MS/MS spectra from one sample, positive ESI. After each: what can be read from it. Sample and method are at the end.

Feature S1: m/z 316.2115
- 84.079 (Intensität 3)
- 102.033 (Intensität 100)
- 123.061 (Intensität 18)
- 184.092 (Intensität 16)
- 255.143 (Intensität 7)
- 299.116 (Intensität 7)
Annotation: Likely formula C16H29NO5 ([M+H]+, ion C16H30NO5+). A better scan would help confirm this. Confidence 0.85. It comes off at 4.9 min.
Candidates for C16H29NO5 [M+H]+, with the chance of each: COC(=O)CCC(=O)OCCN1C(C)(C)CC(O)CC1(C)C (0.09); CC1(C)CC(OC(=O)CCCC(=O)O)CC(C)(C)N1CCO (in silico) (0.03); something else (0.88)

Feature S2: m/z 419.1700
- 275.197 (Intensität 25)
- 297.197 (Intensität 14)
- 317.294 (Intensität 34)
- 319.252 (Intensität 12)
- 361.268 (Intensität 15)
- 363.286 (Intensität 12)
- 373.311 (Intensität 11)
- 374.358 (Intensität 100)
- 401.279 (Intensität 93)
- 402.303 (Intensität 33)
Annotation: Ion formula probably C22H27O8+. Another ion of the same compound would help confirm this. Much of the strong signal is not assigned to this ion. It comes off at 6.5 min.

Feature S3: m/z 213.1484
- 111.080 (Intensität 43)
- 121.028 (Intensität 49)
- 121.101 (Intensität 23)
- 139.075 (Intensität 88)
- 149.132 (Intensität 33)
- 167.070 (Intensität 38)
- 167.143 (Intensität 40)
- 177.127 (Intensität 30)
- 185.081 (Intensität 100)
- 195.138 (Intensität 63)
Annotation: Neutral losses: H2O to 195.138, 2 H2O to 177.127, CH2O2 to 167.143, CH2O2 + H2O to 149.132. Fragments: 195.138 C12H19O2+, 139.075 C8H11O2+. Composition C12H21O3+; not identified further. Confidence 0.99. It comes off at 6.2 min.

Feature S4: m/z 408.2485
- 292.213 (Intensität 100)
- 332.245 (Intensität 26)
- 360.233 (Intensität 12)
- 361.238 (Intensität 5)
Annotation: Ranked ion formulas (unconfirmed): C21H34N3O5+, score 0.10. It comes off at 6.7 min.

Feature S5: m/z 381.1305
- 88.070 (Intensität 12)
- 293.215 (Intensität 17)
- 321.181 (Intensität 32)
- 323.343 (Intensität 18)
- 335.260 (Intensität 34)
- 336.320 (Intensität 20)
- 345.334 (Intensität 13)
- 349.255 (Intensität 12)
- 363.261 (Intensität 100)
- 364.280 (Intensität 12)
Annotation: Ion formula probably C20H22NaO6+. Much of the strong signal is not assigned to this ion. It comes off at 6.0 min.

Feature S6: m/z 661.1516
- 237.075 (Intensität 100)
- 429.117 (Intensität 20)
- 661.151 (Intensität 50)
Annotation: Ion formula probably C32H30NaO14+. Confidence 0.65. It comes off at 6.8 min.
Candidates for C32H30O14 [M+Na]+, with the chance of each: O=C(OCCO)c1ccc(C(=O)OCCOC(=O)c2ccc(C(=O)OCCOC(=O)c3ccc(C(=O)OCCO)cc3)cc2)cc1 (0.13); something else (0.87)

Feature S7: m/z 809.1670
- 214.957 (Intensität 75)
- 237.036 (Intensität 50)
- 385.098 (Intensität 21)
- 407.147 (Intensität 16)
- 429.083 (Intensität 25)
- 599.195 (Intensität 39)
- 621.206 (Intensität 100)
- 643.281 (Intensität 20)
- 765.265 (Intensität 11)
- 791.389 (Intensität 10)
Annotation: Composition C40H34NaO17+; not identified further. A better scan would help confirm this. It comes off at 6.2 min.

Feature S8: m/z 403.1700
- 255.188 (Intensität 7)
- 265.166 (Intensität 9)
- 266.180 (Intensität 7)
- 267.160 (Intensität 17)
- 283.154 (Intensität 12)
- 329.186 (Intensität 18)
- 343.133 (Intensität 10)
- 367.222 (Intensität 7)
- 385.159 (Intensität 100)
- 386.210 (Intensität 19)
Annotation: Neutral losses: H2O to 385.159. Ranked ion formulas (unconfirmed): C20H25FN4O2P+, score 0.49. It comes off at 7.0 min.

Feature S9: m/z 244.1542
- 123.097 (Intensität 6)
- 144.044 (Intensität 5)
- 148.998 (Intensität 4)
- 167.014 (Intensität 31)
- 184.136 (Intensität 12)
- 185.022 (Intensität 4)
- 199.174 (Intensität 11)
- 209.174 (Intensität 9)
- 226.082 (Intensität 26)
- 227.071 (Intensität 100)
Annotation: Composition C12H22NO4+; not identified further. A better scan would help confirm this. Much of the strong signal is not assigned to this ion. It comes off at 5.2 min.

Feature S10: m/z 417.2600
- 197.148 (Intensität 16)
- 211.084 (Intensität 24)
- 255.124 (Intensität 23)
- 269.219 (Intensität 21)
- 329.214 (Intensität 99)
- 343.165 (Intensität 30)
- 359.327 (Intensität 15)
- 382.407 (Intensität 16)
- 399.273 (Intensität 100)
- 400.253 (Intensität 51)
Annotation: Ion formula probably C23H38NaO5+. Much of the strong signal is not assigned to this ion. It comes off at 5.4 min.

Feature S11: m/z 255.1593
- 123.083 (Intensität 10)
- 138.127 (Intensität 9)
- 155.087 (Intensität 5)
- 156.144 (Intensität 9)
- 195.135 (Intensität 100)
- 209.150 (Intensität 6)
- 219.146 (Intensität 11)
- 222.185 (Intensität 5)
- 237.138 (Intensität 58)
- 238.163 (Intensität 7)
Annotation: Composition C14H23O4+; not identified further. A better scan would help confirm this. Much of the strong signal is not assigned to this ion. It comes off at 5.1 min.

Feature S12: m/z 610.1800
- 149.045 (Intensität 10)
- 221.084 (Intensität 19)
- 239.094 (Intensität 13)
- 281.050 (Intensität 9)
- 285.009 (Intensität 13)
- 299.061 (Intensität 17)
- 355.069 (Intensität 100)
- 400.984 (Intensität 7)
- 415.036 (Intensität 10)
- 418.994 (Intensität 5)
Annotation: Likely siloxane background ion. A better scan would help confirm this. Confidence 0.88. It comes off at 5.5 min.

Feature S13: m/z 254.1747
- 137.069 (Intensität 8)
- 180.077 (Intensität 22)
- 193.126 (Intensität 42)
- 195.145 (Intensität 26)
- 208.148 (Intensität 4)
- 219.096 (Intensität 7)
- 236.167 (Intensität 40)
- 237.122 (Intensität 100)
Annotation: Ion formula probably C14H24NO3+. Much of the strong signal is not assigned to this ion. It comes off at 6.8 min.

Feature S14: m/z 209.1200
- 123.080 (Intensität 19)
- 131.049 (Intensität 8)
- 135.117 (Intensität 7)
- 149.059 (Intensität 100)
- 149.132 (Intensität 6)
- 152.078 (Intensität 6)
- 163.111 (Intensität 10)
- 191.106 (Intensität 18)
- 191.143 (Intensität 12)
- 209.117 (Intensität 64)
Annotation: Not annotated. It comes off at 6.3 min.

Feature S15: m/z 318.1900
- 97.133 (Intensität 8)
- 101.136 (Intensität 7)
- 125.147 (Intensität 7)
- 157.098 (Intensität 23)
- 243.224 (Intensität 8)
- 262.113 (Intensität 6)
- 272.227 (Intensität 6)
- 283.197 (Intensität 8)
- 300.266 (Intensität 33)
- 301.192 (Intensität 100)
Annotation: Composition C15H28NO6+; not identified further. A better scan would help confirm this. Much of the strong signal is not assigned to this ion. It comes off at 6.0 min.

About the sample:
Source: Homo sapiens
Acquired on: LTQ Orbitrap Velos
Preparation in this study: MPLEx chloroform/methanol extraction of cells; lipid (organic) phase dried and analysed by reversed-phase LC-MS/MS on LTQ Orbitrap Velos, positive mode, HSS T3 column.
Treatment: mock infection
Time: 48 h
Material: primary human airway epithelial cells
Method: lipidomics, positive mode, LC-MS/MS, LTQ Orbitrap Velos
Extract: MPLEx chloroform/methanol, lipid phase
Dataset: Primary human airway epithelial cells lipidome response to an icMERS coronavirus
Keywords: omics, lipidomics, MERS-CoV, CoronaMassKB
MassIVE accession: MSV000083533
